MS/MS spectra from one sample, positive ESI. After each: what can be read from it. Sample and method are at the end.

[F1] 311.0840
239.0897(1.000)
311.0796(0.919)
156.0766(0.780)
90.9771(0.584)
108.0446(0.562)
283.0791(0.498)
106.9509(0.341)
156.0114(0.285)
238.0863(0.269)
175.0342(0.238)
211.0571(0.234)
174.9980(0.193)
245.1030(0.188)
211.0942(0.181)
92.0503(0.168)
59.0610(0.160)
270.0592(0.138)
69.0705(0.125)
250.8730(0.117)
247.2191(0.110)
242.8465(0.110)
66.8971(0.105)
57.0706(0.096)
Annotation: Fragments with one fitting formula: 108.0446 C6H6NO+. RT 12.1 min.

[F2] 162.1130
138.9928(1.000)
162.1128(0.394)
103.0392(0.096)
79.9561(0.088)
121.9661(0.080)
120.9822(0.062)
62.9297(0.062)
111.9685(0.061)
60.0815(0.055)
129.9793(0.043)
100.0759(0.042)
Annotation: Composition C7H16NO3+; not identified further. This scan alone may not settle the call. RT 12.1 min.

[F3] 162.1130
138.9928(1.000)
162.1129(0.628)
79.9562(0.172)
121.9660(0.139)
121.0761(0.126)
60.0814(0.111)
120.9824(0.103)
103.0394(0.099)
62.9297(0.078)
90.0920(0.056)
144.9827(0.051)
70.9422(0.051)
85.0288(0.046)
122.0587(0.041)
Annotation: Composition C7H16NO3+; not identified further. This scan alone may not settle the call. RT 12.1 min.

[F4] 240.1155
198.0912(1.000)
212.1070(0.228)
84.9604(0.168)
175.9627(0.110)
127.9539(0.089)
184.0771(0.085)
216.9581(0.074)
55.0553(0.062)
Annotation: Ion formula probably C13H19ClNO+. This scan alone may not settle the call. RT 12.1 min.

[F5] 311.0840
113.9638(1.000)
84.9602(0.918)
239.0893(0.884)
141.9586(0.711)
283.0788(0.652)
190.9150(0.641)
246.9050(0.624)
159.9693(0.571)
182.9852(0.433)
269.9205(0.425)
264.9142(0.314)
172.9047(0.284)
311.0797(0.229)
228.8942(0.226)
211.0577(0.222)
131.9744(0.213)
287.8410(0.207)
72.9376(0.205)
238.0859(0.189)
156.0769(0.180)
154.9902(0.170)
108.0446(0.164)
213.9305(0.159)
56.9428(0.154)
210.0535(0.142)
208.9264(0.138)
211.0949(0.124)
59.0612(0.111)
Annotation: Fragments with one fitting formula: 108.0446 C6H6NO+. RT 12.2 min.

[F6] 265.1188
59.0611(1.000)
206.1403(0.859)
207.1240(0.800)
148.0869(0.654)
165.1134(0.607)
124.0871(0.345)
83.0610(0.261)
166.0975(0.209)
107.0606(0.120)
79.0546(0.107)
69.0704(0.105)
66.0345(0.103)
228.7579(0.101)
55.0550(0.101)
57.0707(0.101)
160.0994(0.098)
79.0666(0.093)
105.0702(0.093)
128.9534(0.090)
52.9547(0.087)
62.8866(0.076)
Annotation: Fragments with one fitting formula: 148.0869 C8H10N3+, 124.0871 C6H10N3+, 107.0606 C6H7N2+, 105.0702 C8H9+, 79.0546 C6H7+. RT 12.1 min.

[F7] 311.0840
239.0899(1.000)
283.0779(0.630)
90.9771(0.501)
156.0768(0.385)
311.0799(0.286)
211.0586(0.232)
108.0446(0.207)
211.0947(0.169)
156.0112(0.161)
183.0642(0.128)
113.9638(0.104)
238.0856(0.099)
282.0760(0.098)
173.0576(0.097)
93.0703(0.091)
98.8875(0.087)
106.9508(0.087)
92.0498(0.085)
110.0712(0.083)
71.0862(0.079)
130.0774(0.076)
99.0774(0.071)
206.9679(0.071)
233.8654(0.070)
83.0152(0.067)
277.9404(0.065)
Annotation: Fragments with one fitting formula: 110.0712 C5H8N3+, 108.0446 C6H6NO+, 93.0703 C7H9+, 92.0498 C6H6N+. RT 12.1 min.

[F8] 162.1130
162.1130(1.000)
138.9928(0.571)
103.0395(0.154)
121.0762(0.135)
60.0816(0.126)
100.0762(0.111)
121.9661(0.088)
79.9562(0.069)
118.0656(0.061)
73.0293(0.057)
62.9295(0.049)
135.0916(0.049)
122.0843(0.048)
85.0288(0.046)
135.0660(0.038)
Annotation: Composition C7H16NO3+; not identified further. RT 12.1 min.

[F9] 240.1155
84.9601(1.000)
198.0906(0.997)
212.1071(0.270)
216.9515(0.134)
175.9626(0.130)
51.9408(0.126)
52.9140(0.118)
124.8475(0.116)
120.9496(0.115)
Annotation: Ion formula probably C13H19ClNO+. This scan alone may not settle the call. RT 12.2 min.

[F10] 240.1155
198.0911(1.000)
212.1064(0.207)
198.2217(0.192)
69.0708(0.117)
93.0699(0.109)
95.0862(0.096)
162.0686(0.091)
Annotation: Ion formula probably C13H19ClNO+. This scan alone may not settle the call. RT 12.1 min.

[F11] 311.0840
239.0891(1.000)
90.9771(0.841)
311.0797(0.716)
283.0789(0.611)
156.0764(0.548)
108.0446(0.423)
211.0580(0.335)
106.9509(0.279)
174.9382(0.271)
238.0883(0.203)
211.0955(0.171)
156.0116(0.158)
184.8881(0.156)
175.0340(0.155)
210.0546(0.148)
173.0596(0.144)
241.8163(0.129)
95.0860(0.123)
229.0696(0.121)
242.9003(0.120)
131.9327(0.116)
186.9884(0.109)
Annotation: Fragments with one fitting formula: 108.0446 C6H6NO+, 95.0860 C7H11+. RT 12.1 min.

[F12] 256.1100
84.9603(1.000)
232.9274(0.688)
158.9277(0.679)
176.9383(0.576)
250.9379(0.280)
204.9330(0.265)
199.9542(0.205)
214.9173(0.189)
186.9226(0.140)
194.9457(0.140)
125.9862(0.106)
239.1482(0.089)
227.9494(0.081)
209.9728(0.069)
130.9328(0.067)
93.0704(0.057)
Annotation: Reads as inorganic or metal-containing ion. (p = 0.80). RT 12.2 min.

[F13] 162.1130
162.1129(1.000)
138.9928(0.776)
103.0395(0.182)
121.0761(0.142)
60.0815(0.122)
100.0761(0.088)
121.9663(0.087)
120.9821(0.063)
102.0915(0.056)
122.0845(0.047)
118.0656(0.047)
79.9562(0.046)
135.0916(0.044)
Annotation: Composition C7H16NO3+; not identified further. This scan alone may not settle the call. RT 12.1 min.

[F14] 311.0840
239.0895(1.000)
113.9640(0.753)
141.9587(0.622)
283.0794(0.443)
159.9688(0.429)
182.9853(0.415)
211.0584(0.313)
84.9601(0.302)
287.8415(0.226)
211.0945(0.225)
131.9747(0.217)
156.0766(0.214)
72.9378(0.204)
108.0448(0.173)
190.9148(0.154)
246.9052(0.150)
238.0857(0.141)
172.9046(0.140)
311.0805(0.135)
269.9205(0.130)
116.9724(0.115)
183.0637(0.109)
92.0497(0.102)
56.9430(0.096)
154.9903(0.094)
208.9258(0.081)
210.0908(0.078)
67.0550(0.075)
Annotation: Fragments with one fitting formula: 108.0448 C6H6NO+, 92.0497 C6H6N+. RT 12.1 min.

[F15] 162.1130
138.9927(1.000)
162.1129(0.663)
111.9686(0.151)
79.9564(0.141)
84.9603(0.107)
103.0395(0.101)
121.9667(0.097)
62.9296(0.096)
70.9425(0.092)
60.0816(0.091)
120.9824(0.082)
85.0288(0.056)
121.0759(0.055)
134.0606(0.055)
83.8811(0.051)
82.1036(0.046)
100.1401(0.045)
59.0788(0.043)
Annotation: Composition C7H16NO3+; not identified further. This scan alone may not settle the call. RT 12.1 min.

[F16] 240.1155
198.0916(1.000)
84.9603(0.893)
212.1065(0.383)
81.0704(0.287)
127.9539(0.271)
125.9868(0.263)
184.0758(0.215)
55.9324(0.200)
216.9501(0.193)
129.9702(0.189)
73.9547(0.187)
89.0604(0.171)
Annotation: Ion formula probably C13H19ClNO+. This scan alone may not settle the call. RT 12.1 min.

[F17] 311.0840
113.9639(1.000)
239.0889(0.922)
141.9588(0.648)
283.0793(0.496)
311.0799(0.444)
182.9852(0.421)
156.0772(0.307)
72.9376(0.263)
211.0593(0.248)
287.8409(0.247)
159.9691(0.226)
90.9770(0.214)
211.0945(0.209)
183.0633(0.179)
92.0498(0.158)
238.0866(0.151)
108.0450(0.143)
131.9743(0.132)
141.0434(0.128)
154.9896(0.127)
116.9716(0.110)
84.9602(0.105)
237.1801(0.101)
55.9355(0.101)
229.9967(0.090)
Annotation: Fragments with one fitting formula: 92.0498 C6H6N+. RT 12.1 min.

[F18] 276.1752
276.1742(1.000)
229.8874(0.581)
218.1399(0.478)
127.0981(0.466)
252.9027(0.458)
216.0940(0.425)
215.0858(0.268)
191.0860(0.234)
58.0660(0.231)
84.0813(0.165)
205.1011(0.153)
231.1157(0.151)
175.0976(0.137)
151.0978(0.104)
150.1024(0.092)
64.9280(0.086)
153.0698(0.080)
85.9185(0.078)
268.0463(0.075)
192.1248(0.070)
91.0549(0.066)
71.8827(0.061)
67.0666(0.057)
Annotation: Composition C20H22N+; not identified further. This scan alone may not settle the call. RT 12.1 min.

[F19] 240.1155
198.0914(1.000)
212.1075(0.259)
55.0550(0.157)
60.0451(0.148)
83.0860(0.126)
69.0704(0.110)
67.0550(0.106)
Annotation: Ion formula probably C13H19ClNO+. This scan alone may not settle the call. RT 12.1 min.

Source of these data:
Acquired on: Q Exactive Plus
Preparation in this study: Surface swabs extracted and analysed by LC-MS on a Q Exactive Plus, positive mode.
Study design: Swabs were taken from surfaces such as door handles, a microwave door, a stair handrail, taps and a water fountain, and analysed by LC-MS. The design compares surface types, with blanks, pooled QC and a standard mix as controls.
Run type: standard
Method: positive mode, Q Exactive Plus
Data set: 06242021-swab-project- -run-by
Keywords: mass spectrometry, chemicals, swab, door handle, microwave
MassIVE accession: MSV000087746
